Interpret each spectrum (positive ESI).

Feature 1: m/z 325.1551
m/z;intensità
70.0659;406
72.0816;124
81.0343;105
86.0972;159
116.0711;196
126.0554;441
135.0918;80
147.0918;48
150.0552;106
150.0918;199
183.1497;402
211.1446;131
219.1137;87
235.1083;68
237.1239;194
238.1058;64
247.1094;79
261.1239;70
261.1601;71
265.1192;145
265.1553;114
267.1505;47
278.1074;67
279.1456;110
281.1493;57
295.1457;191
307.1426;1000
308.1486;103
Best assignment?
Mass differences fit CH2O to 295.1457. Fragments with one fitting formula: 150.0918 C9H12NO+, 150.0552 C8H8NO2+, 135.0918 C8H11N2+, 126.0554 C6H8NO2+, 116.0711 C5H10NO2+, 86.0972 C5H12N+, 81.0343 C5H5O+, 72.0816 C4H10N+, 70.0659 C4H8N+. No confident formula. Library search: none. Retention 7.6 min.

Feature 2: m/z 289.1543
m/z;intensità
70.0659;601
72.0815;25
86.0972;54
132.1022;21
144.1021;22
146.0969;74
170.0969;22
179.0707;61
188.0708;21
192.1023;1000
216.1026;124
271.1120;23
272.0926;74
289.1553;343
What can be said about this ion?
Ion formula probably C16H21N2O3+. This ion alone may not settle the call. Retention 7.7 min.
Fragment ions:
  70.0659 C4H8N+
  86.0972 C5H12N+
  146.0969 C10H12N+ (loss of C6H9NO3)
  179.0707 C10H11O3+ (loss of C6H10N2)
  192.1023 C11H14NO2+ (loss of C5H7NO)
  216.1026 C13H14NO2+ (loss of C3H7NO)
  289.1553 precursor

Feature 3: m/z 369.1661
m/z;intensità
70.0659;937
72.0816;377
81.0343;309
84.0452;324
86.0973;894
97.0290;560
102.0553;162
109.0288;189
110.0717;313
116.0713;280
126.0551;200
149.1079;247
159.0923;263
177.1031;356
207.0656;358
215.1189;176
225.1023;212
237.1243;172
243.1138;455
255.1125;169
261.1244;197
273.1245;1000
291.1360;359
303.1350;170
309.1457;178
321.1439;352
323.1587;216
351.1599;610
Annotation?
Ion formula probably C17H25N2O7+. This ion alone may not settle the call. Retention 7.7 min.
Fragment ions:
  70.0659 C4H8N+
  72.0816 C4H10N+
  81.0343 C5H5O+
  84.0452 C4H6NO+
  86.0973 C5H12N+
  97.0290 C5H5O2+
  102.0553 C4H8NO2+
  109.0288 C6H5O2+
  116.0713 C5H10NO2+
  126.0551 C6H8NO2+
  149.1079 C9H13N2+
  159.0923 C10H11N2+
  177.1031 C10H13N2O+ (loss of C7H12O6)
  207.0656 C11H11O4+ (loss of C6H14N2O3)
  215.1189 C13H15N2O+ (loss of C4H10O6)
  225.1023 C14H13N2O+ (loss of C3H12O6)
  237.1243 C12H17N2O3+ (loss of C5H8O4)
  243.1138 C14H15N2O2+ (loss of C3H10O5)
  261.1244 C14H17N2O3+ (loss of C3H8O4)
  273.1245 C15H17N2O3+ (loss of C2H8O4)
  291.1360 C15H19N2O4+ (loss of C2H6O3)
  303.1350 C16H19N2O4+ (loss of CH6O3)
  309.1457 C15H21N2O5+ (loss of C2H4O2)

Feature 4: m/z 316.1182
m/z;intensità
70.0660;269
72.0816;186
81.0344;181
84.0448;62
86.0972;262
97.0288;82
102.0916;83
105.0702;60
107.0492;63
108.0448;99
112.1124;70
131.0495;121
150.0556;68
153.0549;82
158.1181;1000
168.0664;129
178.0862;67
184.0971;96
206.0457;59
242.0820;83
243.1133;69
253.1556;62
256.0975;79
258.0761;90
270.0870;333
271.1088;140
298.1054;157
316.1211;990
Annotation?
Ion formula probably C17H18NO5+. This ion alone may not settle the call. Retention 7.7 min.

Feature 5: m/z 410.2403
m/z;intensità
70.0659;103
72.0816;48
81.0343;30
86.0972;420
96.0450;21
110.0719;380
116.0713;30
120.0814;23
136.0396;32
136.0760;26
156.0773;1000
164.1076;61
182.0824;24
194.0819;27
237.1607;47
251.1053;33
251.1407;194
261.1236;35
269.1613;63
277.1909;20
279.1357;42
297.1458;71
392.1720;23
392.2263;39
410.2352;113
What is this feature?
Ranked ion formulas (unconfirmed): C19H32N5O5+, score 0.52. If right, neutral C19H31N5O5, [M+H]+. Under C19H32N5O5+: main product ions: 297.1458 C14H21N2O5+, 279.1357 C14H19N2O4+, 269.1613 C12H21N4O3+, 251.1407 C13H19N2O3+, 237.1607 C13H21N2O2+, 164.1076 C10H14NO+, 156.0773 C6H10N3O2+, 110.0719 C5H8N3+, 86.0972 C5H12N+, 72.0816 C4H10N+, 70.0659 C4H8N+. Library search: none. Retention 7.7 min.

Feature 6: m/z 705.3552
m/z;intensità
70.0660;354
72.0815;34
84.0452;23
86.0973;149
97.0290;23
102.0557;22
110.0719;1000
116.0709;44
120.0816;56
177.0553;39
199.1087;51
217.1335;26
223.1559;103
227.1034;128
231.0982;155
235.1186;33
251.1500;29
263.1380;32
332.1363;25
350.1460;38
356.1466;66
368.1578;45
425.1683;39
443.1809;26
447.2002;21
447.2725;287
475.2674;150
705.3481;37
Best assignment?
Fragments with one fitting formula: 120.0816 C8H10N+, 110.0719 C5H8N3+, 86.0973 C5H12N+, 70.0660 C4H8N+. No confident formula. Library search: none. Retention 7.7 min.

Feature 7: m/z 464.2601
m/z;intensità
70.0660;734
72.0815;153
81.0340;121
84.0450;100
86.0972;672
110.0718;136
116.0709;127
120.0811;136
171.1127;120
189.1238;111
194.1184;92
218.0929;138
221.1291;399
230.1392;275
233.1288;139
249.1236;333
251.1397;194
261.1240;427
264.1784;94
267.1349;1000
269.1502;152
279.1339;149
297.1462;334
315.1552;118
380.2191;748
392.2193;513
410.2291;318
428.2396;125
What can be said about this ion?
Fragments with one fitting formula: 120.0811 C8H10N+, 116.0709 C5H10NO2+, 110.0718 C5H8N3+, 86.0972 C5H12N+, 84.0450 C4H6NO+, 81.0340 C5H5O+, 72.0815 C4H10N+, 70.0660 C4H8N+. No confident formula. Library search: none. Retention 7.7 min.

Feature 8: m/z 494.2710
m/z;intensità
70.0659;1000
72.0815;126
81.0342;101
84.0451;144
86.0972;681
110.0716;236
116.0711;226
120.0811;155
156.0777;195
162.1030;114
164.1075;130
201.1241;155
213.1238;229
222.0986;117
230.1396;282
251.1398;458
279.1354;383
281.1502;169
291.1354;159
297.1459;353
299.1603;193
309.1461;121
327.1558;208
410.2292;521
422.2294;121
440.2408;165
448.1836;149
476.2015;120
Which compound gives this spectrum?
Mass differences fit 3 H2O to 440.2408. Fragments with one fitting formula: 164.1075 C10H14NO+, 162.1030 C9H12N3+, 156.0777 C6H10N3O2+, 120.0811 C8H10N+, 116.0711 C5H10NO2+, 110.0716 C5H8N3+, 86.0972 C5H12N+, 84.0451 C4H6NO+, 81.0342 C5H5O+, 72.0815 C4H10N+, 70.0659 C4H8N+. No confident formula. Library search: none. Retention 7.7 min.

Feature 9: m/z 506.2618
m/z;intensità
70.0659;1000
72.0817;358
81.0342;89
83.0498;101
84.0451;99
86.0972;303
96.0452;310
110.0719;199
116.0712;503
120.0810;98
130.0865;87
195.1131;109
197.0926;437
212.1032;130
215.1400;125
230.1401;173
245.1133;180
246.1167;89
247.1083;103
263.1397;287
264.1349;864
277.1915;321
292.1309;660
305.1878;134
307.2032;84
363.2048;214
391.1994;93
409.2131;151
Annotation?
Fragments with one fitting formula: 130.0865 C6H12NO2+, 120.0810 C8H10N+, 116.0712 C5H10NO2+, 110.0719 C5H8N3+, 96.0452 C5H6NO+, 86.0972 C5H12N+, 84.0451 C4H6NO+, 83.0498 C5H7O+, 81.0342 C5H5O+, 70.0659 C4H8N+. No confident formula. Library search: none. Retention 7.7 min.

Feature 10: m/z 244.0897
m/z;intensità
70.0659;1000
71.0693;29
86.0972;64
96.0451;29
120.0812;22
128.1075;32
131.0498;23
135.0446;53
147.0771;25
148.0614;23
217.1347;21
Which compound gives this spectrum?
Ranked ion formulas (unconfirmed): C13H14N3S+, score 0.10. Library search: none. Retention 7.7 min.

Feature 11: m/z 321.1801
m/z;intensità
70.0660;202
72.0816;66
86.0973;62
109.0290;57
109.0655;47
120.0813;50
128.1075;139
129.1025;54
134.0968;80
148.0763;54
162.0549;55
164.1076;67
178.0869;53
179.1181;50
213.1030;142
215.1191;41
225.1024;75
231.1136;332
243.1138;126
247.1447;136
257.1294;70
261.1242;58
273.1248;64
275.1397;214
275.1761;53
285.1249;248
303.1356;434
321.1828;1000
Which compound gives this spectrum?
Likely metal adduct ion. Retention 7.7 min.

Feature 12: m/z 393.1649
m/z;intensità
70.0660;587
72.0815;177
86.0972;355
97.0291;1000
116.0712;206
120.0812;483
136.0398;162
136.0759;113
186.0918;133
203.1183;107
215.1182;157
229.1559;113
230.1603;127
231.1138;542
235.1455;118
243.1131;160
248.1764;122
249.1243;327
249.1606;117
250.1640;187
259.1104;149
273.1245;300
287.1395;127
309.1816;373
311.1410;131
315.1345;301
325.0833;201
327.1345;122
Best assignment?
Ion formula probably C19H25N2O7+. Retention 7.7 min.
Fragment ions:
  70.0660 C4H8N+
  72.0815 C4H10N+
  86.0972 C5H12N+
  97.0291 C5H5O2+
  116.0712 C5H10NO2+
  120.0812 C8H10N+
  136.0398 C7H6NO2+
  136.0759 C8H10NO+
  186.0918 C12H12NO+
  203.1183 C12H15N2O+ (loss of C7H10O6)
  215.1182 C13H15N2O+ (loss of C6H10O6)
  229.1559 C11H21N2O3+ (loss of C8H4O4)
  231.1138 C13H15N2O2+ (loss of C6H10O5)
  235.1455 C13H19N2O2+ (loss of C6H6O5)
  243.1131 C14H15N2O2+ (loss of C5H10O5)
  249.1243 C13H17N2O3+ (loss of C6H8O4)
  249.1606 C14H21N2O2+ (loss of C5H4O5)
  273.1245 C15H17N2O3+ (loss of C4H8O4)
  287.1395 C16H19N2O3+ (loss of C3H6O4)
  309.1816 C16H25N2O4+ (loss of C3O3)
  311.1410 C18H19N2O3+ (loss of CH6O4)
  315.1345 C17H19N2O4+ (loss of C2H6O3)
  327.1345 C18H19N2O4+ (loss of CH6O3)

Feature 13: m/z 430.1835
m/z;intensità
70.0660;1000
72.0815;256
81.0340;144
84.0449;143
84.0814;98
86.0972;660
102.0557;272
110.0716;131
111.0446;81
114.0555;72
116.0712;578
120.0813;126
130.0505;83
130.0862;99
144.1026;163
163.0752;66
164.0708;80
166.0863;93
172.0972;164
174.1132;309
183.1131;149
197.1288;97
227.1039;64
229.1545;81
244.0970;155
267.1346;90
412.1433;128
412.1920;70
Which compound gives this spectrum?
Fragments with one fitting formula: 174.1132 C8H16NO3+, 144.1026 C7H14NO2+, 130.0505 C5H8NO3+, 120.0813 C8H10N+, 116.0712 C5H10NO2+, 114.0555 C5H8NO2+, 111.0446 C6H7O2+, 110.0716 C5H8N3+, 102.0557 C4H8NO2+, 86.0972 C5H12N+, 84.0814 C5H10N+, 84.0449 C4H6NO+, 81.0340 C5H5O+, 72.0815 C4H10N+, 70.0660 C4H8N+. No confident formula. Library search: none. Retention 7.7 min.

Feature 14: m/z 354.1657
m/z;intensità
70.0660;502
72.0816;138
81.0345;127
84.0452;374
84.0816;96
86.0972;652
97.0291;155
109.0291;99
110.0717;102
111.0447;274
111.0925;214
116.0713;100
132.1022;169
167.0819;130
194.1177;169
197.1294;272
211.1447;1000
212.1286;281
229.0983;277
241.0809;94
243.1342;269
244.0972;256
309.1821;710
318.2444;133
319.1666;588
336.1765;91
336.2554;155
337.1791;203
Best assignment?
Ion formula probably C16H24N3O6+. Retention 7.7 min.
Fragment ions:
  70.0660 C4H8N+
  72.0816 C4H10N+
  81.0345 C5H5O+
  84.0452 C4H6NO+
  84.0816 C5H10N+
  86.0972 C5H12N+
  97.0291 C5H5O2+
  109.0291 C6H5O2+
  110.0717 C5H8N3+
  111.0447 C6H7O2+
  111.0925 C6H11N2+
  116.0713 C5H10NO2+
  132.1022 C6H14NO2+
  167.0819 C8H11N2O2+ (loss of C8H13NO4)
  194.1177 C11H16NO2+ (loss of C5H8N2O4)
  197.1294 C10H17N2O2+ (loss of C6H7NO4)
  211.1447 C11H19N2O2+ (loss of C5H5NO4)
  212.1286 C11H18NO3+ (loss of C5H6N2O3)
  229.0983 C13H13N2O2+ (loss of C3H11NO4)
  243.1342 C11H19N2O4+ (loss of C5H5NO2)
  244.0972 C14H14NO3+ (loss of C2H10N2O3)

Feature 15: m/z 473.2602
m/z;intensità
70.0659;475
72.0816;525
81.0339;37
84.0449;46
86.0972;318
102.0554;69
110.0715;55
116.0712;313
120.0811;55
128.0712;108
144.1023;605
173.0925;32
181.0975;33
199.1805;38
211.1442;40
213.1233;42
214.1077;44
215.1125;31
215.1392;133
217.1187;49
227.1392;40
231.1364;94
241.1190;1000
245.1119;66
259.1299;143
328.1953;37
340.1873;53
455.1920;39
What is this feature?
Likely formula C21H36N4O8 ([M+H]+, ion C21H37N4O8+). Retention 7.7 min.
Fragment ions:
  70.0659 C4H8N+
  72.0816 C4H10N+
  84.0449 C4H6NO+
  86.0972 C5H12N+
  102.0554 C4H8NO2+
  110.0715 C5H8N3+
  116.0712 C5H10NO2+
  120.0811 C8H10N+
  128.0712 C6H10NO2+
  144.1023 C7H14NO2+
  214.1077 C10H16NO4+
  215.1392 C10H19N2O3+
  217.1187 C9H17N2O4+
  227.1392 C11H19N2O3+
  241.1190 C11H17N2O4+
  259.1299 C11H19N2O5+
  340.1873 C16H26N3O5+ (loss of C5H11NO3)

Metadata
Source given for the study: cereal vinegar sediment (food)
MS platform: Q Exactive HF-X
Preparation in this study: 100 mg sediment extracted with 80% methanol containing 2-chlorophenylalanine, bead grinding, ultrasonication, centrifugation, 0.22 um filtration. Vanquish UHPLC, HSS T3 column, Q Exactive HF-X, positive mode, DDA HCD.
Sample: material: cereal vinegar sediment; extract: 80% methanol; method: positive mode, HSS T3, Q Exactive HF-X
Data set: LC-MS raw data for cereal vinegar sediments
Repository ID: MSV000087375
